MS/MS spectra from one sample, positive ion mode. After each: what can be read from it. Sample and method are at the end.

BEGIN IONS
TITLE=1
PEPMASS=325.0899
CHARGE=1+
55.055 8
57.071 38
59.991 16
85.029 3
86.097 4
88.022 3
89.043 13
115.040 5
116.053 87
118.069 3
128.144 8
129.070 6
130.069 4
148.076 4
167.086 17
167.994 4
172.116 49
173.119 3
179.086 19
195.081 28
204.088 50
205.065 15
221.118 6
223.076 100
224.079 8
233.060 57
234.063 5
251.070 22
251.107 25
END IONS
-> Small ions: 57.071 C4H9+, 55.055 C4H7+. RT = 1715 s

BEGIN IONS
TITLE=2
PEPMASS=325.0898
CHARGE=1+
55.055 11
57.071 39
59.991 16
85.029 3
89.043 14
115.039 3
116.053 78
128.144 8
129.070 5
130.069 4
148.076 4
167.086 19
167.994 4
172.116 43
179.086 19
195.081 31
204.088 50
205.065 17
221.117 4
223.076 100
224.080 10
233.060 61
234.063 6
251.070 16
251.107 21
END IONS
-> Small ions: 57.071 C4H9+, 55.055 C4H7+. RT = 1715 s

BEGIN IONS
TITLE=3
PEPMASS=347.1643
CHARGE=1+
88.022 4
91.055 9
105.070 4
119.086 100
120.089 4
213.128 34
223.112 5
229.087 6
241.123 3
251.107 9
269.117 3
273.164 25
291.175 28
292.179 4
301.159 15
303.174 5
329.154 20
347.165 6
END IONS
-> Ion C23H23O3+, likely [M+H]+ of C23H22O3; structure open. RT = 1716 s.
Peak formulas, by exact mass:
  91.055 C7H7+
  105.070 C8H9+
  119.086 C9H11+
  213.128 C15H17O+ (loss of C8H6O2)
  223.112 C16H15O+ (loss of C7H8O2)
  229.087 C14H13O3+ (loss of C9H10)
  251.107 C17H15O2+ (loss of C6H8O)
  273.164 C21H21+ (loss of C2H2O3)
  291.175 C21H23O+ (loss of C2O2)
  301.159 C22H21O+ (loss of CH2O2)
  303.174 C22H23O+ (loss of CO2)
  329.154 C23H21O2+ (loss of H2O)
  347.165 C23H23O3+ (precursor)

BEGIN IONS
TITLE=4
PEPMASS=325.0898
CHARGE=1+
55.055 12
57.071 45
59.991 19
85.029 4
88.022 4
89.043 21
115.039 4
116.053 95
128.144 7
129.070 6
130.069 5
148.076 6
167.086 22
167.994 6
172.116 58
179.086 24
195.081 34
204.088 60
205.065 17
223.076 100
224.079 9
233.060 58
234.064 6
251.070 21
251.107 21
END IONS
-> Small ions: 57.071 C4H9+, 55.055 C4H7+. RT = 1717 s

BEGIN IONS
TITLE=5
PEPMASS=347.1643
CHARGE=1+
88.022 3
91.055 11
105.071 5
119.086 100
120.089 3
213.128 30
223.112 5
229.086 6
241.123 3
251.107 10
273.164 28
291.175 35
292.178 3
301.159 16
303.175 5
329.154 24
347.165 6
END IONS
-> Ion C23H23O3+, likely [M+H]+ of C23H22O3; structure open. RT = 1717 s.
Peak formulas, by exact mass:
  91.055 C7H7+
  105.071 C8H9+
  119.086 C9H11+
  213.128 C15H17O+ (loss of C8H6O2)
  223.112 C16H15O+ (loss of C7H8O2)
  229.086 C14H13O3+ (loss of C9H10)
  251.107 C17H15O2+ (loss of C6H8O)
  273.164 C21H21+ (loss of C2H2O3)
  291.175 C21H23O+ (loss of C2O2)
  301.159 C22H21O+ (loss of CH2O2)
  303.175 C22H23O+ (loss of CO2)
  329.154 C23H21O2+ (loss of H2O)
  347.165 C23H23O3+ (precursor)

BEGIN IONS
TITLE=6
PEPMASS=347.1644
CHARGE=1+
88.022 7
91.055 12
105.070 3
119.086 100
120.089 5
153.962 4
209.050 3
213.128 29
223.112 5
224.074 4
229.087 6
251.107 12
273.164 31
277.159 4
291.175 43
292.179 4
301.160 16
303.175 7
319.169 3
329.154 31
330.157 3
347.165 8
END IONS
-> Ion C23H23O3+, likely [M+H]+ of C23H22O3; structure open. RT = 1718 s.
Peak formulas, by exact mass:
  91.055 C7H7+
  119.086 C9H11+
  213.128 C15H17O+ (loss of C8H6O2)
  223.112 C16H15O+ (loss of C7H8O2)
  229.087 C14H13O3+ (loss of C9H10)
  251.107 C17H15O2+ (loss of C6H8O)
  273.164 C21H21+ (loss of C2H2O3)
  291.175 C21H23O+ (loss of C2O2)
  301.160 C22H21O+ (loss of CH2O2)
  303.175 C22H23O+ (loss of CO2)
  329.154 C23H21O2+ (loss of H2O)
  347.165 C23H23O3+ (precursor)

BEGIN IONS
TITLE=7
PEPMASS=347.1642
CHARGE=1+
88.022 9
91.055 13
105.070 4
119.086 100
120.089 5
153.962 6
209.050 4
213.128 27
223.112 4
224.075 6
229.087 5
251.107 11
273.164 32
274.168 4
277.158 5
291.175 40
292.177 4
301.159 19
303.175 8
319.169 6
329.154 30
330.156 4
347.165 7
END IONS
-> Ion C23H23O3+, likely [M+H]+ of C23H22O3; structure open. RT = 1719 s.
Peak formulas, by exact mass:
  91.055 C7H7+
  119.086 C9H11+
  213.128 C15H17O+ (loss of C8H6O2)
  229.087 C14H13O3+ (loss of C9H10)
  251.107 C17H15O2+ (loss of C6H8O)
  273.164 C21H21+ (loss of C2H2O3)
  277.158 C20H21O+ (loss of C3H2O2)
  291.175 C21H23O+ (loss of C2O2)
  301.159 C22H21O+ (loss of CH2O2)
  303.175 C22H23O+ (loss of CO2)
  319.169 C22H23O2+ (loss of CO)
  329.154 C23H21O2+ (loss of H2O)
  347.165 C23H23O3+ (precursor)

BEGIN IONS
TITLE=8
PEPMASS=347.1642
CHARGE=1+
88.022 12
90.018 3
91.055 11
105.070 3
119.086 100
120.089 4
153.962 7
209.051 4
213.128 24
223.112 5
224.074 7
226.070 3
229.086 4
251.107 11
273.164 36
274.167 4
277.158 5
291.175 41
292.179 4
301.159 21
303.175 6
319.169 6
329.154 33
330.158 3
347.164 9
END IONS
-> Ion C23H23O3+, likely [M+H]+ of C23H22O3; structure open. RT = 1719 s.
Peak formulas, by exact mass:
  91.055 C7H7+
  119.086 C9H11+
  213.128 C15H17O+ (loss of C8H6O2)
  223.112 C16H15O+ (loss of C7H8O2)
  229.086 C14H13O3+ (loss of C9H10)
  251.107 C17H15O2+ (loss of C6H8O)
  273.164 C21H21+ (loss of C2H2O3)
  277.158 C20H21O+ (loss of C3H2O2)
  291.175 C21H23O+ (loss of C2O2)
  301.159 C22H21O+ (loss of CH2O2)
  303.175 C22H23O+ (loss of CO2)
  319.169 C22H23O2+ (loss of CO)
  329.154 C23H21O2+ (loss of H2O)
  347.164 C23H23O3+ (precursor)

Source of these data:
Source given for the study: environmental samples
Method: hydroxyl derivatization
Data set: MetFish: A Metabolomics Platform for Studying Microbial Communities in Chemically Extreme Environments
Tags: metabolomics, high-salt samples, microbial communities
